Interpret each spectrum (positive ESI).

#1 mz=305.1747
305.1734;100 [C18H25O4+ (precursor)] 287.2007;33 287.1647;25 [C18H23O3+] 259.1700;18 [C17H23O2+] 245.1540;18 [C16H21O2+] 109.1012;16 [C8H13+] 159.1173;13 [C12H15+] 269.1545;12 [C18H21O2+] 109.0651;11 [C7H9O+] 185.1330;10 [C14H17+]
What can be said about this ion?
Ion formula C18H25O4+; adduct and structure open. Estimated probability 1.00. It comes off at 9.2 min.

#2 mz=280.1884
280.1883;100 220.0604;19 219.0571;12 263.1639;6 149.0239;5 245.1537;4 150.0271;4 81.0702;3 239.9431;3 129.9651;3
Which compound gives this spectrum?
Ion formula C14H27NNaO3+; adduct and structure open. This ion alone may not settle the call. It comes off at 9.2 min.

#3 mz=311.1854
209.1174;100 [C12H17O3+] 237.1123;74 [C13H17O4+] 255.1228;13 [C13H19O5+] 153.0547;11 [C8H9O3+] 293.1763;6 181.0496;5 [C9H9O4+] 111.0440;4 [C6H7O2+] 191.1068;4 181.1226;3
What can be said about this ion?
Ion C17H27O5+, likely [M+H]+ of C17H26O5; structure open. Estimated probability 0.83. It comes off at 9.3 min.

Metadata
Source given for the study: environmental samples
MS platform: Q Exactive
Material: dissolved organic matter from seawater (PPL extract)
Extract: solid phase extraction (PPL), methanol
Method: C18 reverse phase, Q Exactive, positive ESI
Dataset: Lab ETNP 2017 and 2018
Keywords: DOM, marine metabolomes
